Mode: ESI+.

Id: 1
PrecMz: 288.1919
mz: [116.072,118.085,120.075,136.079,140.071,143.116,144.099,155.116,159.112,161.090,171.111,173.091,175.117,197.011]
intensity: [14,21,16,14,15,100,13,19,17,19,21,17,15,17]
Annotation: Fragments with one fitting formula: 173.091 C7H13N2O3+, 140.071 C7H10NO2+, 118.085 C5H12NO2+. Eluted at 1.0 min.

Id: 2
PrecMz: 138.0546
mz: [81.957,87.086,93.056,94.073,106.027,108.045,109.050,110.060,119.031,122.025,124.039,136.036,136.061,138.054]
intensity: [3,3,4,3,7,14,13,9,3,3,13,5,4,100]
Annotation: The ion is C7H8NO2+. Eluted at 1.1 min.

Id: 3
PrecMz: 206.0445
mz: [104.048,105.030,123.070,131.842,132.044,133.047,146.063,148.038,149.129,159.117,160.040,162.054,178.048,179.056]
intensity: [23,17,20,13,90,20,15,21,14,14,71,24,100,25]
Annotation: The ion is C10H8NO4+. Some main peaks are unassigned, so the spectrum may be mixed. Eluted at 1.5 min.

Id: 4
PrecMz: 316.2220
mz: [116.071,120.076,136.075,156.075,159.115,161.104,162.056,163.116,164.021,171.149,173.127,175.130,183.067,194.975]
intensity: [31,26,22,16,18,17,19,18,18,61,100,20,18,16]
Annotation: Ion formula probably C15H30N3O4+. The call may need more than this one scan. Eluted at 2.1 min.

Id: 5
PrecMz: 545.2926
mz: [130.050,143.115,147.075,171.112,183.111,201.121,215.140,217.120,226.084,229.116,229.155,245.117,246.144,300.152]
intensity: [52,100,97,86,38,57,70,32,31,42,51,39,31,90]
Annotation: Fragments with one fitting formula: 130.050 C5H8NO3+. Eluted at 2.6 min.

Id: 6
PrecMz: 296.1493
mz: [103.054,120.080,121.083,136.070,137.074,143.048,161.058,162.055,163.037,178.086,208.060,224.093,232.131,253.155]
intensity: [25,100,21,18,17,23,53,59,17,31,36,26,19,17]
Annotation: Likely formula C15H21NO5 ([M+H]+, ion C15H22NO5+). Estimated probability 0.79. Eluted at 2.6 min.
Peak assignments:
- m/z 103.054 C8H7+ (C7H15NO5 lost)
- m/z 120.080 C8H10N+ (C7H12O5 lost)
- m/z 143.048 C10H7O+ (C5H15NO4 lost)
- m/z 162.055 C9H8NO2+ (C6H14O3 lost)
- m/z 178.086 C10H12NO2+ (C5H10O3 lost)
- m/z 208.060 C10H10NO4+ (C5H12O lost)
- m/z 232.131 C14H18NO2+ (CH2O2 + H2O lost)

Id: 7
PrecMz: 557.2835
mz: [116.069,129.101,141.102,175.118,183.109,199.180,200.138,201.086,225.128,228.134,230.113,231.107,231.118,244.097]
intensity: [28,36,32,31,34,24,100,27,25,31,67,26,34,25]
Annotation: Fragments with one fitting formula: 141.102 C7H13N2O+. Eluted at 2.8 min.

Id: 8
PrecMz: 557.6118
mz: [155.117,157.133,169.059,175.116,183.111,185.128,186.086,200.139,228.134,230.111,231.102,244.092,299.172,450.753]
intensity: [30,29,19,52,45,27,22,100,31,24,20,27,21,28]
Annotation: Fragments with one fitting formula: 157.133 C8H17N2O+. Eluted at 2.8 min.

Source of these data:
Organisms in the study include: Homo sapiens, Rattus norvegicus
Acquired on: maXis
Preparation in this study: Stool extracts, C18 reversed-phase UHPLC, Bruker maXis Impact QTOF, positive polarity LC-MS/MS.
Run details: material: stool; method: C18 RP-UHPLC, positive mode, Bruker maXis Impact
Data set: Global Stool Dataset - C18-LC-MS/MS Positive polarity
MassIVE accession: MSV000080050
